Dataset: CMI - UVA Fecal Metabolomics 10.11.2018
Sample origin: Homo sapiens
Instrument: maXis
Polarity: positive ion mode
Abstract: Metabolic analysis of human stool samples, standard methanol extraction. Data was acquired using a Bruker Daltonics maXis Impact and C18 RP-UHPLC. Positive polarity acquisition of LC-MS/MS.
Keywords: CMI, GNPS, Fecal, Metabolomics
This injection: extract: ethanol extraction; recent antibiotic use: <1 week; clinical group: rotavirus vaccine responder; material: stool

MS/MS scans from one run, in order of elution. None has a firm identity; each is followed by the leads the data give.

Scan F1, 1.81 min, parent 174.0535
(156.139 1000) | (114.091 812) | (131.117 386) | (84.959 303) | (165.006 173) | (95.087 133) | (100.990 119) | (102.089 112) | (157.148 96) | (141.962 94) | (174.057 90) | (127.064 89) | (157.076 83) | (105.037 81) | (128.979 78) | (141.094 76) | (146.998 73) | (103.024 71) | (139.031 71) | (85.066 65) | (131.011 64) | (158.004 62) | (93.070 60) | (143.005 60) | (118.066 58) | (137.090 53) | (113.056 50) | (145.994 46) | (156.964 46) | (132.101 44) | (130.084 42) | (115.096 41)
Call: By mass alone: 118.066 C8H8N+, 93.070 C7H9+.

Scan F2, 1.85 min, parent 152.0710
(152.071 1000) (precursor) | (110.060 322) (C6H8NO+ (C2H2O lost)) | (93.033 15) (C6H5O+ (C2H5NO lost)) | (134.058 14) | (109.054 13) | (111.066 13) | (121.998 11)
Call: Ion formula probably C8H10NO2+. This spectrum alone may not be enough to confirm it.
Ranked candidates for C8H9NO2 [M+H]+: Acetaminophen, CC(=O)Nc1ccc(O)cc1, p=0.56; other, p=0.44

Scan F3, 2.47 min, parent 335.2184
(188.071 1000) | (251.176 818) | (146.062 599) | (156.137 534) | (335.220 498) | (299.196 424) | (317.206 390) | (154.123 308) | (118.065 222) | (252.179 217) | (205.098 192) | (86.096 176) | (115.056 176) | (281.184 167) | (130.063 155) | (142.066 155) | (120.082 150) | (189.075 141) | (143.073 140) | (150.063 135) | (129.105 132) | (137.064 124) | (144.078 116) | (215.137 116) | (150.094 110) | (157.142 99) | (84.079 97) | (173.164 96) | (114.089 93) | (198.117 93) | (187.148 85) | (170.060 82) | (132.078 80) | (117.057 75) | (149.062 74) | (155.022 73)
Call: Ion formula probably C15H31N2O6+.

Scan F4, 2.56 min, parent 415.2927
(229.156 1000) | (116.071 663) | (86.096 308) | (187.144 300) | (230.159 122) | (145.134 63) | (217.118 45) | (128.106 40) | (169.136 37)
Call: Ranked ion formulas (unconfirmed): C20H39N4O5+ (78% of fragment height). By mass alone: 145.134 C7H17N2O+, 116.071 C5H10NO2+, 86.096 C5H12N+.

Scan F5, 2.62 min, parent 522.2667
(438.225 1000) (C21H32N3O7+ (CH8O4 lost)) | (230.139 675) (C11H20NO4+) | (212.129 458) (C11H18NO3+) | (468.233 455) (C22H34N3O8+ (3 H2O lost)) | (164.107 372) (C10H14NO+) | (439.228 256) | (450.229 247) | (86.095 217) | (194.118 172) (C11H16NO2+) | (504.256 167) (C22H38N3O10+ (H2O lost)) | (305.185 150) | (227.177 142) | (277.190 139) (C16H25N2O2+) | (196.134 133) | (231.142 118) | (469.240 116) (C19H37N2O11+ (C3H3N lost)) | (486.246 97) (C22H36N3O9+ (2 H2O lost)) | (325.214 93) | (248.147 85) | (138.054 79) (C7H8NO2+) | (343.221 78) | (140.108 76) | (360.215 75) | (325.137 71) | (335.194 67) | (156.079 62) | (317.193 61) | (278.194 60) | (353.207 58) (C18H29N2O5+) | (96.045 56) (C5H6NO+) | (522.266 55) (precursor) | (289.191 52) | (505.252 51) | (144.068 48) | (81.033 46) (C5H5O+) | (128.106 46)
Call: Ion formula probably C22H40N3O11+.

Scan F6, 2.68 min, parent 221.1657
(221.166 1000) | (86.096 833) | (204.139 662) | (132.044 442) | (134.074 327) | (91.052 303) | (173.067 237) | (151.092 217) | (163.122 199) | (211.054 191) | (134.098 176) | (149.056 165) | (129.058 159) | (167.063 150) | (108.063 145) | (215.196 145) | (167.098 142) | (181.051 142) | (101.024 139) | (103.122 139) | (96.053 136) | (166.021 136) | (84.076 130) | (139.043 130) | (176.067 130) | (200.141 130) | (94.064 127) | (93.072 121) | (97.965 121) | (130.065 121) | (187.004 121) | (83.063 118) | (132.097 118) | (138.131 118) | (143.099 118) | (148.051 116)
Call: Ion formula probably C13H21N2O+. Much of the strong signal is not assigned to this ion.

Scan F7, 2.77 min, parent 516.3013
(499.276 1000) (C22H43O12+ (NH3 lost)) | (133.085 651) | (89.059 601) (C4H9O2+) | (87.044 337) (C4H7O2+) | (99.044 264) (C5H7O2+) | (500.279 261) | (177.113 241) (C8H17O4+) | (155.071 224) (C8H11O3+) | (86.096 218) | (111.043 170) (C6H7O2+) | (455.257 141) | (305.161 139) | (261.133 137) (C12H21O6+) | (287.146 122) | (83.049 91) (C5H7O+) | (116.072 90) | (349.189 84) | (251.176 82) | (120.081 82) | (411.225 81) | (175.097 76) (C8H15O4+) | (137.061 75) | (215.138 74) | (221.137 74) | (146.045 73) | (85.028 70) (C4H5O2+) | (195.122 70) (C8H19O5+) | (125.060 69) (C7H9O2+) | (151.098 66) | (90.062 65) | (514.304 65) | (217.110 58) | (393.217 57) | (243.121 54) | (107.069 54) | (156.072 52)
Call: Ion formula probably C22H46NO12+.

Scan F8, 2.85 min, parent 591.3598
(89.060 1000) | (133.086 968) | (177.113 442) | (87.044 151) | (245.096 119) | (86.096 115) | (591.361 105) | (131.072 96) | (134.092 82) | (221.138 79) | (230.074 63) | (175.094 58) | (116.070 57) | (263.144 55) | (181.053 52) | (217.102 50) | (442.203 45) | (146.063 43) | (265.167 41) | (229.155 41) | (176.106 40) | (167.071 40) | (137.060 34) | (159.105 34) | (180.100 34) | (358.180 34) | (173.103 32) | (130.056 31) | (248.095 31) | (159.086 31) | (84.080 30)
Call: By mass alone: 133.086 C6H13O3+, 116.070 C5H10NO2+, 89.060 C4H9O2+, 87.044 C4H7O2+, 86.096 C5H12N+.

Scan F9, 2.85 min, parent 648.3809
(133.086 1000) (C6H13O3+) | (89.059 857) (C4H9O2+) | (635.386 606) | (177.113 588) (C8H17O4+) | (631.356 493) (C28H55O15+ (NH3 lost)) | (87.044 220) (C4H7O2+) | (221.140 188) (C13H19NO2+•) | (632.360 181) | (175.098 149) | (648.383 112) (precursor) | (131.071 110) (C6H11O3+) | (265.166 98) (C12H25O6+) | (371.230 75) | (305.159 60) (C14H25O7+) | (155.070 58) (C8H11O3+) | (636.392 55) | (283.178 52) | (349.186 48) (C16H29O8+) | (99.044 48) (C5H7O2+) | (353.219 46) (C16H33O8+) | (243.122 44) (C12H19O5+) | (134.090 42) | (83.049 41) (C5H7O+) | (239.146 38) | (327.202 37) | (113.058 36) | (195.123 35) | (111.045 34) | (309.192 33) | (397.247 32) | (86.096 32) | (633.354 32) | (219.123 31) | (261.133 31) | (437.237 30)
Call: Ion C28H58NO15+, likely [M+NH4]+ of C28H54O15; structure open.
Ranked candidates for C28H54O15 [M+NH4]+: OCCOCCOCCOCCOCCOCCOC1COC2C(OCCOCCOCCOCCOCCO)COC12 (in silico), p=0.08; O=C(O)CCCCC(=O)OCCOCCOCCOCCOCCOCCOCCOCCOCCOCCOCCO, p=0.05; other, p=0.87

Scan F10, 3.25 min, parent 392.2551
(120.081 1000) (C8H10N+) | (233.165 566) (C14H21N2O+) | (261.162 409) | (86.097 409) (C5H12N+) | (245.188 185) (C15H23N3+•) | (234.170 151) | (121.084 97) | (121.063 64) | (132.104 62) | (390.255 61) | (121.101 52) (C9H13+) | (103.053 48) | (372.265 46) | (355.260 40) | (166.086 38) | (188.096 35) | (135.082 33) | (81.070 32) | (375.306 31) | (261.115 30)
Call: Tentatively Phe-Ile-Leu, CCC(C)C(NC(=O)C(N)Cc1ccccc1)C(=O)NC(CC(C)C)C(=O)O or a related isomer (C21H33N3O4, [M+H]+). Class: Polypeptides.

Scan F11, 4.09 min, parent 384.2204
(384.221 1000) (precursor) | (189.165 578) | (105.069 373) (C8H9+) | (132.011 369) (C4H6NO2S+) | (91.053 347) (C7H7+) | (338.214 342) (C19H32NO2S+ (CH2O2 lost)) | (365.320 336) | (231.176 318) | (310.183 294) (C17H28NO2S+ (C3H6O2 lost)) | (122.027 287) (C3H8NO2S+) | (147.081 270) (C10H11O+) | (133.103 245) | (119.086 225) (C9H11+) | (145.102 176) (C11H13+) | (311.187 174) | (147.115 173) | (123.116 163) (C9H15+) | (203.183 163) (C12H27S+) | (79.054 131) (C6H7+) | (93.071 131) (C7H9+) | (336.220 126) | (95.086 121) (C7H11+) | (107.085 109) (C8H11+) | (190.169 108) | (131.085 106) (C10H11+) | (109.100 103) | (163.147 103) | (86.006 102) (C3H4NS+) | (339.224 97) (C19H33NO2S+•) | (175.149 93) (C13H19+) | (121.065 92) (C8H9O+) | (135.115 84) | (213.162 80) | (159.116 79) (C12H15+) | (129.069 77) | (206.048 75) (C7H12NO4S+)
Call: Ion formula probably C20H34NO4S+.

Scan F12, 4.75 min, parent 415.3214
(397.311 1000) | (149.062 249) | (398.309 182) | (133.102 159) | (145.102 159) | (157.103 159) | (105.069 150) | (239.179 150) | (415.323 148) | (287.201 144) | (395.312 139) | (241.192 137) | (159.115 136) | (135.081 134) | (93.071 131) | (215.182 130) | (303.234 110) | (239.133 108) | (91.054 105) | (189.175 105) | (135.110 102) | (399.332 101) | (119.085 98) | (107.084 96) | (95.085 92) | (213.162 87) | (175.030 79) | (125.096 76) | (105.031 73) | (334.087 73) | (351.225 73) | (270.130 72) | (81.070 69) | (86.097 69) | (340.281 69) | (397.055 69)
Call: Composition C27H43O3+; not identified further.

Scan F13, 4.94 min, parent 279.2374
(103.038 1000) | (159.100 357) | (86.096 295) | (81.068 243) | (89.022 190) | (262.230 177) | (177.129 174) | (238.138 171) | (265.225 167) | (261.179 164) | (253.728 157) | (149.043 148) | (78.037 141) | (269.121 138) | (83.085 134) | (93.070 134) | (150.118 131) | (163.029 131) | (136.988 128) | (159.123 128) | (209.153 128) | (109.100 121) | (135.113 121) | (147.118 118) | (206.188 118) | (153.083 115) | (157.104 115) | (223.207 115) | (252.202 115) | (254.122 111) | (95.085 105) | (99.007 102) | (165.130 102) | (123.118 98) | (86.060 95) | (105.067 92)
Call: By mass alone: 135.113 C5H15N2O2+, 86.096 C5H12N+.

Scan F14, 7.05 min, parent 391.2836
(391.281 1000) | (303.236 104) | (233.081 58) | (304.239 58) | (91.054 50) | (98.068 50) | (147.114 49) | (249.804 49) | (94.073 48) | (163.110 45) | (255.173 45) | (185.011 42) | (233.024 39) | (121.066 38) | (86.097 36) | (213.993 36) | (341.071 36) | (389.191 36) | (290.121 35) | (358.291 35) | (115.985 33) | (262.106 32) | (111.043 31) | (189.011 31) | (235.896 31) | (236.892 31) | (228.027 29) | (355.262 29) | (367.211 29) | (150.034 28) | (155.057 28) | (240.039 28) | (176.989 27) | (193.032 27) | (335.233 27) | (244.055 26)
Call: Losses from the precursor: 2 H2O to 355.262. By mass alone: 91.054 C7H7+, 86.097 C5H12N+.

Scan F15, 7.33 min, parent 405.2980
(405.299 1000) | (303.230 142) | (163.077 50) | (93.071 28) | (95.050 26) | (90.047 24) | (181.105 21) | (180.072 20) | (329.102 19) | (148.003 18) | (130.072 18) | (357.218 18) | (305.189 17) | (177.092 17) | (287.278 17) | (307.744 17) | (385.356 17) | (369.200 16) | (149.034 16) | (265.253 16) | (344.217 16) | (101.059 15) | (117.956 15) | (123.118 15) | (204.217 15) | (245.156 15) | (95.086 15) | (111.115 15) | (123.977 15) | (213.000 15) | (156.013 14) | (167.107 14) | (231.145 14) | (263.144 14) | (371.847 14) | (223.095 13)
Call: By mass alone: 167.107 C10H15O2+, 123.118 C9H15+.

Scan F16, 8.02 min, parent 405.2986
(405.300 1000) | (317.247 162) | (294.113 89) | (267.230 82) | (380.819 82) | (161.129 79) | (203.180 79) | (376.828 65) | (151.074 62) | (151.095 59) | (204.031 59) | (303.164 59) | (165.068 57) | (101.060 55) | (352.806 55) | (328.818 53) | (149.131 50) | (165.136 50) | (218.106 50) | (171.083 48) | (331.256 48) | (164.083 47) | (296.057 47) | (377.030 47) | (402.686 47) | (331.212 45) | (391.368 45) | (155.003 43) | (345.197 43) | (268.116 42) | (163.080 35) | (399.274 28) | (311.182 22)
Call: Ion formula probably C23H42NaO4+. This ion alone may not settle the call.
